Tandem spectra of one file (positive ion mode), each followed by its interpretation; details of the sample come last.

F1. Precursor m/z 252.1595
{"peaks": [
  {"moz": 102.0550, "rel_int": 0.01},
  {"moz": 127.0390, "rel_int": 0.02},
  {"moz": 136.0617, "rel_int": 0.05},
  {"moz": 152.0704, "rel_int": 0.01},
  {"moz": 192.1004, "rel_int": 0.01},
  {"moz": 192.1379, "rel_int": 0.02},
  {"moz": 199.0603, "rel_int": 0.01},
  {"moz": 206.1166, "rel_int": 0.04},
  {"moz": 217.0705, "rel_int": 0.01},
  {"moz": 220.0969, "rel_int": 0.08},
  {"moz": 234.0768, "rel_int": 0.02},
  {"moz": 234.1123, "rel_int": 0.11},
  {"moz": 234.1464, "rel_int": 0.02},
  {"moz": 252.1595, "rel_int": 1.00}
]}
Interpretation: Tentative composition C14H22NO3+. This scan alone may not settle the call. RT = 1.2 min

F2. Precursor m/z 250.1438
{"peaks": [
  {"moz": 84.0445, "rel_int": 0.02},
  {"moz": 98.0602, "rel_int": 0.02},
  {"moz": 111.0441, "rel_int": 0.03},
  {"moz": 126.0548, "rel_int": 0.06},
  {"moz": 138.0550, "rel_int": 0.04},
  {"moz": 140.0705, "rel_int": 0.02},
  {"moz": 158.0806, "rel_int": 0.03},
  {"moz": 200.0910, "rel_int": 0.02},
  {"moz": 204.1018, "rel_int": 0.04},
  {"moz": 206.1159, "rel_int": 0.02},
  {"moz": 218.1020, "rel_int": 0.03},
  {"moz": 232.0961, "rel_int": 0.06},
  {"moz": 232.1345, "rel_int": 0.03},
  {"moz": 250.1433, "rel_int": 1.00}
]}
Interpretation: Ion formula C14H20NO3+; adduct and structure open. Confidence 0.99. RT = 1.2 min.
Fragment ions: 84.0445 C4H6NO+; 98.0602 C5H8NO+; 111.0441 C6H7O2+; 126.0548 C6H8NO2+; 138.0550 C7H8NO2+; 140.0705 C7H10NO2+; 158.0806 C7H12NO3+; 204.1018 C12H14NO2+; 250.1433 C14H20NO3+ (precursor)

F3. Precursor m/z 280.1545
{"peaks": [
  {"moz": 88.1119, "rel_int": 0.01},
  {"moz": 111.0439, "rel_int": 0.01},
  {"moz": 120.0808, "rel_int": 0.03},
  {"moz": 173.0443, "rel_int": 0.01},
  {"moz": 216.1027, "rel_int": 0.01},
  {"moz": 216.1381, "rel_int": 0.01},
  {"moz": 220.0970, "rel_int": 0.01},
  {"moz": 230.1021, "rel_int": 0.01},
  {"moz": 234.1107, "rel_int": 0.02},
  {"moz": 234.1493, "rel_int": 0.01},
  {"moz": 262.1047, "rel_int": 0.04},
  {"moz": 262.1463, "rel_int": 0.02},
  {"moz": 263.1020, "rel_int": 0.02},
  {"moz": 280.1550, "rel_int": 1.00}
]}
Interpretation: Tentative composition C15H22NO4+. Confidence 0.87. RT = 1.2 min.
Fragment ions: 88.1119 C5H14N+; 111.0439 C6H7O2+; 120.0808 C8H10N+; 216.1027 C13H14NO2+; 216.1381 C14H18NO+; 220.0970 C12H14NO3+; 234.1493 C14H20NO2+; 280.1550 C15H22NO4+ (precursor)

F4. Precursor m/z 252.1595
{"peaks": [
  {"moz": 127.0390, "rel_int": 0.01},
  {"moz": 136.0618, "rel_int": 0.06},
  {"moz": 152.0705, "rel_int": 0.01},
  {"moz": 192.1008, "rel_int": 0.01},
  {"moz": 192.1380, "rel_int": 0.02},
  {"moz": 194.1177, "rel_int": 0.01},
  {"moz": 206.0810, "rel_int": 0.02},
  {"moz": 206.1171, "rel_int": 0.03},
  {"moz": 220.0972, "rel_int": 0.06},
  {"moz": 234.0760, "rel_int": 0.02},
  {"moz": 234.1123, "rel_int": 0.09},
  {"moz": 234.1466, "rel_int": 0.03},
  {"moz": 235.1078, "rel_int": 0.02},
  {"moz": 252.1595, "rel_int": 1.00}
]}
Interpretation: Tentative composition C14H22NO3+. RT = 1.3 min

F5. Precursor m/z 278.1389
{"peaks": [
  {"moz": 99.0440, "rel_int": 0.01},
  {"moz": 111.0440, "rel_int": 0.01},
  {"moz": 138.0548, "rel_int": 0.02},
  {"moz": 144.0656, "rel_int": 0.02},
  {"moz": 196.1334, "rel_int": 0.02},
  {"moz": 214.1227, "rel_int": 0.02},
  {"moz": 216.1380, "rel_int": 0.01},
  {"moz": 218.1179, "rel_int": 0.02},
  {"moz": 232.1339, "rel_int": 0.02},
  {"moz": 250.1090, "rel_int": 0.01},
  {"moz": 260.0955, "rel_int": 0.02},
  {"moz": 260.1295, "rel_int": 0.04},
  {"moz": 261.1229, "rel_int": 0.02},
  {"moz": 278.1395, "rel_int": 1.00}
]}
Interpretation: Ion formula C15H20NO4+; adduct and structure open. Confidence 0.99. RT = 1.3 min.
Fragment ions: 99.0440 C5H7O2+; 111.0440 C6H7O2+; 138.0548 C7H8NO2+; 144.0656 C6H10NO3+; 196.1334 C11H18NO2+; 214.1227 C14H16NO+; 216.1380 C14H18NO+; 218.1179 C13H16NO2+; 232.1339 C14H18NO2+; 278.1395 C15H20NO4+ (precursor)

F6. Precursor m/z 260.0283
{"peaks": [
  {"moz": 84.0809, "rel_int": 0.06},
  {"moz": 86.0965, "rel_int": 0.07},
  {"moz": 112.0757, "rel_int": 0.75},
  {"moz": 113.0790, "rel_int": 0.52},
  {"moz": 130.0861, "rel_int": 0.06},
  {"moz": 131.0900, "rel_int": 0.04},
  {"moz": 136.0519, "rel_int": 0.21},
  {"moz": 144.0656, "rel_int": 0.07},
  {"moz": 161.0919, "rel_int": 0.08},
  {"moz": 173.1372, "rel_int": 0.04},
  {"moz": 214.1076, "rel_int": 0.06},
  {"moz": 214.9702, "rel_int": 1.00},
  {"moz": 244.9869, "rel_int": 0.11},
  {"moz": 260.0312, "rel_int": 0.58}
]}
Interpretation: Ion C10H15BrNO2+, likely [M+H]+ of C10H14BrNO2; structure open. Confidence 0.79. RT = 1.3 min.
Structure candidates for C10H14BrNO2 [M+H]+, most likely first: CN(C)CCc1cc(O)c(O)c(Br)c1 (in silico) 0.07; CN(C)CCc1cc(O)c(O)cc1Br (in silico) 0.04; none of these 0.89
Fragment ions: 84.0809 C5H10N+; 86.0965 C5H12N+; 112.0757 C6H10NO+; 130.0861 C6H12NO2+; 136.0519 C8H8O2+•; 214.9702 C8H8BrO2+; 260.0312 C10H15BrNO2+ (precursor)

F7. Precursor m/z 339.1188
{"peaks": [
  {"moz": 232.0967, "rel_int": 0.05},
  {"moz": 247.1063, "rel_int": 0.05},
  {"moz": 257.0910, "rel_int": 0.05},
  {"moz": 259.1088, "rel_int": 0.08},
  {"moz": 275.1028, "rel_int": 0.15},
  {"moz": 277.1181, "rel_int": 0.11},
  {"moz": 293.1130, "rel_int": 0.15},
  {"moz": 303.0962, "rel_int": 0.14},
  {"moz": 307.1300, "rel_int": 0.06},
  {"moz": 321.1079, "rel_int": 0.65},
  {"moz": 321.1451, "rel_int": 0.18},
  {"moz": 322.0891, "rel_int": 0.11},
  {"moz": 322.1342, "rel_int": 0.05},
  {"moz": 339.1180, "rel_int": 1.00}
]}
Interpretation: Ion C15H19N2O7+, likely [M+H]+ of C15H18N2O7; structure open. Confidence 0.86. RT = 1.3 min.
Fragment ions: 232.0967 C13H14NO3+; 275.1028 C14H15N2O4+; 277.1181 C14H17N2O4+; 293.1130 C14H17N2O5+; 321.1079 C15H17N2O6+; 339.1180 C15H19N2O7+ (precursor)

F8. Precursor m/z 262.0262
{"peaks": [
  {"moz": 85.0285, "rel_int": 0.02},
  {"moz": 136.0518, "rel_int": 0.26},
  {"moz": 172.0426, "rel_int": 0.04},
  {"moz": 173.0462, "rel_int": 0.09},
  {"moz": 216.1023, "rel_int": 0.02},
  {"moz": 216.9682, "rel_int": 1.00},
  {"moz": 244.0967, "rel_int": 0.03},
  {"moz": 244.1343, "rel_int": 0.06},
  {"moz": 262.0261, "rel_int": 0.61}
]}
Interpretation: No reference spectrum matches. Candidate ion formulas, none certain: C13H9ClNO3+ (score 0.27, explains 57%). Neutral losses: C2H7N to 216.9682. RT = 1.3 min

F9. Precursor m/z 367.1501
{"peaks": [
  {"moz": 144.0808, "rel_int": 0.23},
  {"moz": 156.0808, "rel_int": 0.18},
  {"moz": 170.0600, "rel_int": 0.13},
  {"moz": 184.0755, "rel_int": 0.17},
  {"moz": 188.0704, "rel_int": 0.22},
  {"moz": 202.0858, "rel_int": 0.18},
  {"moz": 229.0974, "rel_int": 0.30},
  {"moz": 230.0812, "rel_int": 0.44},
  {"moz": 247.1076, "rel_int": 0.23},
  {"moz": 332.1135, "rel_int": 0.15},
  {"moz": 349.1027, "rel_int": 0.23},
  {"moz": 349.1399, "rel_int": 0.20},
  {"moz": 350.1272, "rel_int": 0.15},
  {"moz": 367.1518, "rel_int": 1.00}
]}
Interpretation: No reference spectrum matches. Formula: undetermined. Neutral losses: H2O to 349.1399, H2O + NH3 to 332.1135. Fragments with one fitting formula: 156.0808 C11H10N+, 144.0808 C10H10N+. RT = 1.3 min

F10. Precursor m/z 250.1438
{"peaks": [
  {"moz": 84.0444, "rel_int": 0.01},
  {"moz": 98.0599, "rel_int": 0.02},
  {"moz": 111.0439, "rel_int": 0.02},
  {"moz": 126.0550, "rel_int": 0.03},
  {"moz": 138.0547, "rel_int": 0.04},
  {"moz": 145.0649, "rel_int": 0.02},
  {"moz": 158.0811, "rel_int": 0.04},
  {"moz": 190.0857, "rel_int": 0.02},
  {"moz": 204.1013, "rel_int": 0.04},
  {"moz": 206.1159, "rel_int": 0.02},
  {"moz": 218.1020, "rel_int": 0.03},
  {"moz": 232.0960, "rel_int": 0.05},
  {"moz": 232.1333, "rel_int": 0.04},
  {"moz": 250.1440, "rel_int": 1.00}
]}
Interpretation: Ion formula C14H20NO3+; adduct and structure open. Confidence 0.95. RT = 1.3 min.
Fragment ions: 84.0444 C4H6NO+; 98.0599 C5H8NO+; 111.0439 C6H7O2+; 126.0550 C6H8NO2+; 138.0547 C7H8NO2+; 145.0649 C10H9O+; 158.0811 C7H12NO3+; 190.0857 C11H12NO2+; 204.1013 C12H14NO2+; 232.1333 C14H18NO2+; 250.1440 C14H20NO3+ (precursor)

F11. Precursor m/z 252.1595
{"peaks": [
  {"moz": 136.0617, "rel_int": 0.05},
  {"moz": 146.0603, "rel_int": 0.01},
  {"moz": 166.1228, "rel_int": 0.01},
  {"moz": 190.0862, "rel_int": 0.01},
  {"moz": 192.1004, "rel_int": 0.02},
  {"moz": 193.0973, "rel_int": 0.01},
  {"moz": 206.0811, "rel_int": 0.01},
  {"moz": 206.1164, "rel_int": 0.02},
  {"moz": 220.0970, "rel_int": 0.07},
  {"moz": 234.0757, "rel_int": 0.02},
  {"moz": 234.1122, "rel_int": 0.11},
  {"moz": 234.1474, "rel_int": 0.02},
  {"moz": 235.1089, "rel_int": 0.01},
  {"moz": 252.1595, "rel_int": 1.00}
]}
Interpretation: Tentative composition C14H22NO3+. RT = 1.4 min

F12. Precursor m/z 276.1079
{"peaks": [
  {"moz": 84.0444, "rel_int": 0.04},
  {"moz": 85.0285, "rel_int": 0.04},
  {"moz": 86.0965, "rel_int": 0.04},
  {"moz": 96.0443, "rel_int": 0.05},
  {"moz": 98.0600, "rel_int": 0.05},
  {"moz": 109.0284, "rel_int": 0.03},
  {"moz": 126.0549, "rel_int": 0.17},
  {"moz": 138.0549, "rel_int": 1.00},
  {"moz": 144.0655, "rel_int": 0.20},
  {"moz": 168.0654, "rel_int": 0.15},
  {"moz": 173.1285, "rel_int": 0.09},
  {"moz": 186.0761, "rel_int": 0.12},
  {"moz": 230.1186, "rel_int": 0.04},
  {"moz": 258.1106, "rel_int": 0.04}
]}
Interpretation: [M+H-H2O]+ of C11H19NO8, probably N-Acetylmuramic Acid, CC(=O)NC1C(O)OC(CO)C(O)C1OC(C)C(=O)O. Confidence 0.76. RT = 1.4 min.
Structure candidates, most likely first: N-Acetylmuramic Acid, CC(=O)NC1C(O)OC(CO)C(O)C1OC(C)C(=O)O as [M+H-H2O]+ 0.76; CC(O)=NC1C2OCC(O2)C(O)C1OC(C)C(=O)O as [M+H]+ 0.13; none of these 0.11
Fragment ions: 85.0285 C4H5O2+; 96.0443 C5H6NO+; 98.0600 C5H8NO+; 126.0549 C6H8NO2+; 138.0549 C7H8NO2+; 144.0655 C6H10NO3+; 168.0654 C8H10NO3+; 186.0761 C8H12NO4+

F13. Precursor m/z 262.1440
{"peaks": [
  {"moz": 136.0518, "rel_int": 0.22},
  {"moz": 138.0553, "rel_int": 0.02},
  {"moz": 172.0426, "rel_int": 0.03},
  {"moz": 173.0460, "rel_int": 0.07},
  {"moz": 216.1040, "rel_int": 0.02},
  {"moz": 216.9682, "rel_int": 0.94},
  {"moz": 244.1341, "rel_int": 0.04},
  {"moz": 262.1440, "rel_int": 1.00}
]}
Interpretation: Ion formula C15H20NO3+; adduct and structure open. This scan alone may not settle the call. RT = 1.4 min

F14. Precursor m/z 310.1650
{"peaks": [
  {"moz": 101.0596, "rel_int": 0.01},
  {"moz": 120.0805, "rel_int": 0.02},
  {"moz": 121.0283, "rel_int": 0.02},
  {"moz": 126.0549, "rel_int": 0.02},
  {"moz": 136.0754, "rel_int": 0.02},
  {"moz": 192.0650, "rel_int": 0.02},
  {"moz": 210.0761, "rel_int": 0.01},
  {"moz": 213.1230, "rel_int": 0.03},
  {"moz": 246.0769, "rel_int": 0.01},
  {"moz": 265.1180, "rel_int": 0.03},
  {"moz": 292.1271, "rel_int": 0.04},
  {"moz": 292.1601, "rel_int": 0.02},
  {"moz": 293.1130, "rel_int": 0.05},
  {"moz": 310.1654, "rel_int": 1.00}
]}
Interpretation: Ion formula C16H24NO5+; adduct and structure open. Another ion of the same compound would help confirm this. RT = 1.4 min

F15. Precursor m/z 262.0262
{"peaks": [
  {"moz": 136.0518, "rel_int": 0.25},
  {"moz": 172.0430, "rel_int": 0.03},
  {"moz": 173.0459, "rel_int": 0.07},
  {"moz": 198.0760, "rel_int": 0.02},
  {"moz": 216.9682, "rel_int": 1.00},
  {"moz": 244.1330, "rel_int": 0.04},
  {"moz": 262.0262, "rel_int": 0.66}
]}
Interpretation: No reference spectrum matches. Candidate ion formulas, none certain: C13H9ClNO3+ (score 0.34, explains 65%). Neutral losses: C2H7N to 216.9682. RT = 1.4 min

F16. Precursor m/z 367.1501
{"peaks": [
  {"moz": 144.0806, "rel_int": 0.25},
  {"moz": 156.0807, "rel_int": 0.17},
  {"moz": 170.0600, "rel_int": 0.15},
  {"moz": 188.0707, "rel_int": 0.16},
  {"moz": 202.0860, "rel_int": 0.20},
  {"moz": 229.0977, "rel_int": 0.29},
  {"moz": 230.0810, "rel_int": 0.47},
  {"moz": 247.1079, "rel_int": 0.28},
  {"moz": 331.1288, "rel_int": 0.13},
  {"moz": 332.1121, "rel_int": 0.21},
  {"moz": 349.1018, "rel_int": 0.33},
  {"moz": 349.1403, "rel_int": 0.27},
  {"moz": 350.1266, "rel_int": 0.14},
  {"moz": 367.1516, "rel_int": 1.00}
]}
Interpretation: Tentatively Tryptophan 2-C-mannoside, NC(Cc1c(C2OC(CO)C(O)C(O)C2O)[nH]c2ccccc12)C(=O)O (C17H22N2O7, [M+H]+). Confidence 0.58. RT = 1.4 min.
Structure candidates for C17H22N2O7 [M+H]+, most likely first: Tryptophan 2-C-mannoside, NC(Cc1c(C2OC(CO)C(O)C(O)C2O)[nH]c2ccccc12)C(=O)O 0.58; O=C(O)C1Cc2c([nH]c3ccccc23)C(C(O)C(O)C(O)C(O)CO)N1 0.10; 1-beta-D-Glucopyranosyl-L-tryptophan, NC(Cc1cn(C2OC(CO)C(O)C(O)C2O)c2ccccc12)C(=O)O 0.06; none of these 0.26
Fragment ions: 144.0806 C10H10N+; 156.0807 C11H10N+; 170.0600 C11H8NO+; 188.0707 C11H10NO2+; 202.0860 C12H12NO2+; 229.0977 C13H13N2O2+; 230.0810 C13H12NO3+; 247.1079 C13H15N2O3+; 331.1288 C17H19N2O5+; 332.1121 C17H18NO6+; 349.1403 C17H21N2O6+; 367.1516 C17H23N2O7+ (precursor)

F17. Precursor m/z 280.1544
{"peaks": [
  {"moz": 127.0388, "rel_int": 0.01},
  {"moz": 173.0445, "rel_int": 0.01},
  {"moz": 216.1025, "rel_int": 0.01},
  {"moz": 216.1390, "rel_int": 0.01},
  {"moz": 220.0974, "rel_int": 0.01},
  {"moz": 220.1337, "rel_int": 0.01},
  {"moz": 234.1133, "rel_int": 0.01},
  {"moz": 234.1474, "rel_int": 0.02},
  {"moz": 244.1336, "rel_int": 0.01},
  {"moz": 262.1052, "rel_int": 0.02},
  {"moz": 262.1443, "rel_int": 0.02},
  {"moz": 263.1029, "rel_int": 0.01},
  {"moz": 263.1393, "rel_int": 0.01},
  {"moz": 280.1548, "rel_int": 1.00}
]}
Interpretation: Ion formula C15H22NO4+; adduct and structure open. Confidence 0.97. RT = 1.4 min.
Fragment ions: 127.0388 C6H7O3+; 216.1025 C13H14NO2+; 216.1390 C14H18NO+; 220.0974 C12H14NO3+; 220.1337 C13H18NO2+; 234.1133 C13H16NO3+; 244.1336 C15H18NO2+; 262.1443 C15H20NO3+; 280.1548 C15H22NO4+ (precursor)

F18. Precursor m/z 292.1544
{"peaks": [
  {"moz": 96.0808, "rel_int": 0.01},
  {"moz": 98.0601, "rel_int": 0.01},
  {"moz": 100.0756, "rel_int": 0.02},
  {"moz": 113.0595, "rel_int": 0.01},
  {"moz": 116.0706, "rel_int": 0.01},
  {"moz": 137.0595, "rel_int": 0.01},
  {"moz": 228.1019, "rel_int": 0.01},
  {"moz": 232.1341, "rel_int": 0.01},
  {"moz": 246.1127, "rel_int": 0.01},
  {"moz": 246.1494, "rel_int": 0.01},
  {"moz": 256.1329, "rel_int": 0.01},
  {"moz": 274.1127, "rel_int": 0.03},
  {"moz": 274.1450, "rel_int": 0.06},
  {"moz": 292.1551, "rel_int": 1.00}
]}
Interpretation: Ion formula C16H22NO4+; adduct and structure open. Confidence 0.99. RT = 1.4 min.
Fragment ions: 96.0808 C6H10N+; 98.0601 C5H8NO+; 100.0756 C5H10NO+; 113.0595 C6H9O2+; 116.0706 C5H10NO2+; 137.0595 C8H9O2+; 228.1019 C14H14NO2+; 232.1341 C14H18NO2+; 246.1127 C14H16NO3+; 246.1494 C15H20NO2+; 256.1329 C16H18NO2+; 292.1551 C16H22NO4+ (precursor)

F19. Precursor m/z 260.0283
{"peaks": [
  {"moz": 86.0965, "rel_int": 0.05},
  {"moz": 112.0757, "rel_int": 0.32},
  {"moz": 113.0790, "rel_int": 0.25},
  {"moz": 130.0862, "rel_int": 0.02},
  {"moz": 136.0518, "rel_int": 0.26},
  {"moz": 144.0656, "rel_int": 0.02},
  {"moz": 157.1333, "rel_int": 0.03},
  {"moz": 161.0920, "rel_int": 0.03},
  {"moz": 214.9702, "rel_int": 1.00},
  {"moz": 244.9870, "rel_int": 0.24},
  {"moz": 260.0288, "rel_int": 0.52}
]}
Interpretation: Ion C10H15BrNO2+, likely [M+H]+ of C10H14BrNO2; structure open. Confidence 0.80. RT = 1.5 min.
Structure candidates for C10H14BrNO2 [M+H]+, most likely first: CN(C)CCc1cc(O)c(O)c(Br)c1 (in silico) 0.07; CN(C)CCc1cc(O)c(O)cc1Br (in silico) 0.04; none of these 0.89
Fragment ions: 86.0965 C5H12N+; 112.0757 C6H10NO+; 136.0518 C8H8O2+•; 214.9702 C8H8BrO2+; 260.0288 C10H15BrNO2+ (precursor)

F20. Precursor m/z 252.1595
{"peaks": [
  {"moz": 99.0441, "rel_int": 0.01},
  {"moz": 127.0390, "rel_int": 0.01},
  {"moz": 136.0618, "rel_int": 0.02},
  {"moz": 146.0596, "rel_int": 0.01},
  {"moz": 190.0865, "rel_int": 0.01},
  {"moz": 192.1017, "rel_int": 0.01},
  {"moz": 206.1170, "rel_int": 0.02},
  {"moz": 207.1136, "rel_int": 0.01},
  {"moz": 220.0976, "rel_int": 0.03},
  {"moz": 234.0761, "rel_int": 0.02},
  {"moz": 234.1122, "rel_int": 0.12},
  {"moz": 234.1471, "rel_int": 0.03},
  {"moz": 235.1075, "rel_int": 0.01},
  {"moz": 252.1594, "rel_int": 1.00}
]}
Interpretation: Tentative composition C14H22NO3+. RT = 1.5 min

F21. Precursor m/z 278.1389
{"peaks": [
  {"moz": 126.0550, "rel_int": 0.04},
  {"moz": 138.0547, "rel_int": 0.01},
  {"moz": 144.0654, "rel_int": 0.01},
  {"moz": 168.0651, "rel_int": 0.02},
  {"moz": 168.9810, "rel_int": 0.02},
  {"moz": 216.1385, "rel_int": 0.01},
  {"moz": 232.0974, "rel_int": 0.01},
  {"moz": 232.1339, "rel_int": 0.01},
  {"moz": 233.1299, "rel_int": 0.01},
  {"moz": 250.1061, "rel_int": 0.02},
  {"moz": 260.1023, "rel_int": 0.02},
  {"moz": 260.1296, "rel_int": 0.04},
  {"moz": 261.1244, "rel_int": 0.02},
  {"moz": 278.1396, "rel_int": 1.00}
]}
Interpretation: Tentative composition C15H20NO4+. Confidence 0.82. RT = 1.5 min.
Fragment ions: 126.0550 C6H8NO2+; 138.0547 C7H8NO2+; 144.0654 C6H10NO3+; 168.0651 C8H10NO3+; 216.1385 C14H18NO+; 232.0974 C13H14NO3+; 232.1339 C14H18NO2+; 278.1396 C15H20NO4+ (precursor)

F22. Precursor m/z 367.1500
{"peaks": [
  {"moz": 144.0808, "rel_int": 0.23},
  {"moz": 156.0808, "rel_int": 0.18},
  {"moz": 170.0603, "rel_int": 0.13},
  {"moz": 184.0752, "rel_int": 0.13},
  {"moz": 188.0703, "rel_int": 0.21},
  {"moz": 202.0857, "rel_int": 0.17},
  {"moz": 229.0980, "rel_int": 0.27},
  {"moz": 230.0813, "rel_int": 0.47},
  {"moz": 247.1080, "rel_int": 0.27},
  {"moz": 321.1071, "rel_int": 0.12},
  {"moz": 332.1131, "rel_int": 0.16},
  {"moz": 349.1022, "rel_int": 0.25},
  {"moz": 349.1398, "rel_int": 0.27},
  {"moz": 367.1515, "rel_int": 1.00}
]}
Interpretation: Tentatively Tryptophan 2-C-mannoside, NC(Cc1c(C2OC(CO)C(O)C(O)C2O)[nH]c2ccccc12)C(=O)O (C17H22N2O7, [M+H]+). Confidence 0.58. RT = 1.5 min.
Structure candidates for C17H22N2O7 [M+H]+, most likely first: Tryptophan 2-C-mannoside, NC(Cc1c(C2OC(CO)C(O)C(O)C2O)[nH]c2ccccc12)C(=O)O 0.58; O=C(O)C1Cc2c([nH]c3ccccc23)C(C(O)C(O)C(O)C(O)CO)N1 0.10; 1-beta-D-Glucopyranosyl-L-tryptophan, NC(Cc1cn(C2OC(CO)C(O)C(O)C2O)c2ccccc12)C(=O)O 0.06; none of these 0.26
Fragment ions: 144.0808 C10H10N+; 156.0808 C11H10N+; 170.0603 C11H8NO+; 184.0752 C12H10NO+; 188.0703 C11H10NO2+; 202.0857 C12H12NO2+; 229.0980 C13H13N2O2+; 230.0813 C13H12NO3+; 247.1080 C13H15N2O3+; 321.1071 C15H17N2O6+; 332.1131 C17H18NO6+; 349.1398 C17H21N2O6+; 367.1515 C17H23N2O7+ (precursor)

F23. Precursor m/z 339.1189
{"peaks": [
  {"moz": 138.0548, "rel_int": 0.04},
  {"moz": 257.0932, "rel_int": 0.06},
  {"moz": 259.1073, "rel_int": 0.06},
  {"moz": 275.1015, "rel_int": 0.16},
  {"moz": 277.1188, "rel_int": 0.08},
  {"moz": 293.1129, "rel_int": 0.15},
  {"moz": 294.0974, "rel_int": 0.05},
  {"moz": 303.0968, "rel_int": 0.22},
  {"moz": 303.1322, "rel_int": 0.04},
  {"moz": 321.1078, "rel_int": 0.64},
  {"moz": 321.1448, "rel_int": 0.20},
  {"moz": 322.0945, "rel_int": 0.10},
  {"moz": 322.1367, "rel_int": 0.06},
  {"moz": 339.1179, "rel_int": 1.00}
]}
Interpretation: Ion C15H19N2O7+, likely [M+H]+ of C15H18N2O7; structure open. Confidence 0.86. RT = 1.5 min.
Fragment ions: 138.0548 C7H8NO2+; 259.1073 C14H15N2O3+; 277.1188 C14H17N2O4+; 293.1129 C14H17N2O5+; 294.0974 C14H16NO6+; 303.0968 C15H15N2O5+; 321.1078 C15H17N2O6+; 339.1179 C15H19N2O7+ (precursor)

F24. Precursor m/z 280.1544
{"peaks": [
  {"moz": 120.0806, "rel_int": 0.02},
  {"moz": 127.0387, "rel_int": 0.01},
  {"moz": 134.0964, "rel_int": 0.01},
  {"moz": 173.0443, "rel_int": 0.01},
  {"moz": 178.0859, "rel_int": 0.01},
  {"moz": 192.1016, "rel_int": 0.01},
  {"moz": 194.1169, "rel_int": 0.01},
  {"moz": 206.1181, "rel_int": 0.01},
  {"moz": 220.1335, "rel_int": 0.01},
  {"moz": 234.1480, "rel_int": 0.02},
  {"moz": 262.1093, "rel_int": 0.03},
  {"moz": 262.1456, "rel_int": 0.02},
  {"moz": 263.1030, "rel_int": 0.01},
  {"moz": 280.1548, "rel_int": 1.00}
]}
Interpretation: Ion formula C15H22NO4+; adduct and structure open. Confidence 0.98. RT = 1.5 min.
Fragment ions: 120.0806 C8H10N+; 127.0387 C6H7O3+; 134.0964 C9H12N+; 178.0859 C10H12NO2+; 192.1016 C11H14NO2+; 194.1169 C11H16NO2+; 206.1181 C12H16NO2+; 220.1335 C13H18NO2+; 234.1480 C14H20NO2+; 280.1548 C15H22NO4+ (precursor)

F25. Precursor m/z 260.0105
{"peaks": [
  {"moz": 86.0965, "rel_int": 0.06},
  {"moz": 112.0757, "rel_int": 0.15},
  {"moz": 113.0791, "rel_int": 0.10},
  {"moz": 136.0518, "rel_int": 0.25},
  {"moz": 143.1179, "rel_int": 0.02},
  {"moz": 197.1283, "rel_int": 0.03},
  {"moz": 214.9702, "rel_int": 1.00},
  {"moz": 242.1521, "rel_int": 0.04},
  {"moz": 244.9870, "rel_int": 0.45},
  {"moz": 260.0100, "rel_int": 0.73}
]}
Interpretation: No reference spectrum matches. Formula: undetermined. RT = 1.6 min

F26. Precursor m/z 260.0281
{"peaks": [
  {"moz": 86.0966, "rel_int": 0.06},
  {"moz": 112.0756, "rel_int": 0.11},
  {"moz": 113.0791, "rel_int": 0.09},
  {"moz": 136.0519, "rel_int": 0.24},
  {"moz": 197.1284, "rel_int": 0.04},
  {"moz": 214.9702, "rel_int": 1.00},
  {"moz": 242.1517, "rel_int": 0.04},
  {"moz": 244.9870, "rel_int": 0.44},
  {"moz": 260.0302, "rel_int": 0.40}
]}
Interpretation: Ion C10H15BrNO2+, likely [M+H]+ of C10H14BrNO2; structure open. Confidence 0.85. RT = 1.6 min.
Structure candidates for C10H14BrNO2 [M+H]+, most likely first: CN(C)CCc1cc(O)c(O)c(Br)c1 (in silico) 0.07; CN(C)CCc1cc(O)c(O)cc1Br (in silico) 0.03; none of these 0.90
Fragment ions: 86.0966 C5H12N+; 112.0756 C6H10NO+; 136.0519 C8H8O2+•; 214.9702 C8H8BrO2+; 260.0302 C10H15BrNO2+ (precursor)

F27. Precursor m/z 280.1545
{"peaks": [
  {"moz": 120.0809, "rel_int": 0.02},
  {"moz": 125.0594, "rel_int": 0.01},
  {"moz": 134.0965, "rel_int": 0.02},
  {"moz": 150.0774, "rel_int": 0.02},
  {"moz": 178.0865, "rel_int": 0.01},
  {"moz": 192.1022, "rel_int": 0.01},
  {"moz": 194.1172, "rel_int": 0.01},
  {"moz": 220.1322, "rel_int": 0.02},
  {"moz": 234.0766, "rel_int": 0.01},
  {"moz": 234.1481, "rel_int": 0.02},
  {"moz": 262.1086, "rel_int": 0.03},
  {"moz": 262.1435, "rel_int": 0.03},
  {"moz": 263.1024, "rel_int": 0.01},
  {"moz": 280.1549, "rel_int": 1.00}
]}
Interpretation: Ion formula C15H22NO4+; adduct and structure open. Confidence 0.96. RT = 1.7 min.
Fragment ions: 120.0809 C8H10N+; 125.0594 C7H9O2+; 134.0965 C9H12N+; 178.0865 C10H12NO2+; 192.1022 C11H14NO2+; 194.1172 C11H16NO2+; 234.1481 C14H20NO2+; 262.1435 C15H20NO3+; 280.1549 C15H22NO4+ (precursor)

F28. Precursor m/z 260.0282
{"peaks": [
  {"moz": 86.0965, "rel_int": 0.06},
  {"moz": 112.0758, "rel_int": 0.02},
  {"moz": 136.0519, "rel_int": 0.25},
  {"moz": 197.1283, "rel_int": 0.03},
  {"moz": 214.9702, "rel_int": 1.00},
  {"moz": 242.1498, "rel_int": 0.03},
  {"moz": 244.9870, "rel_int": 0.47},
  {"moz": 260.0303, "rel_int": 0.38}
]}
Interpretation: Tentative composition C10H15BrNO2+. Confidence 0.85. RT = 1.7 min.
Fragment ions: 86.0965 C5H12N+; 136.0519 C8H8O2+•; 214.9702 C8H8BrO2+; 260.0303 C10H15BrNO2+ (precursor)

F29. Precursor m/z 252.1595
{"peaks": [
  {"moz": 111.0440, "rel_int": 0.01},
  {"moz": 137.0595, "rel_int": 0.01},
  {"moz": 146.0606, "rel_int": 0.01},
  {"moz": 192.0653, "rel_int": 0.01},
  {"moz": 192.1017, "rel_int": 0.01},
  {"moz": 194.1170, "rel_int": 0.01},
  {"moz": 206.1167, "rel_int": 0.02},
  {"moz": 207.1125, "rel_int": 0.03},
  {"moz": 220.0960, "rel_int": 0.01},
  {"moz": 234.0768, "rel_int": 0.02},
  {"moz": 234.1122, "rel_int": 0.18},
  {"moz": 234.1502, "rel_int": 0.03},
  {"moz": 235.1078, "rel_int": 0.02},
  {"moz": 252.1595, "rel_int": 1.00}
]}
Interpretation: Tentative composition C14H22NO3+. RT = 1.7 min

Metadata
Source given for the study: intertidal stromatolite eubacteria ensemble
Mass spectrometer: Q Exactive
Extract: methanol (100%)
Material: pool water (dissolved organic matter)
Site: S9
Setting: marine water
Method: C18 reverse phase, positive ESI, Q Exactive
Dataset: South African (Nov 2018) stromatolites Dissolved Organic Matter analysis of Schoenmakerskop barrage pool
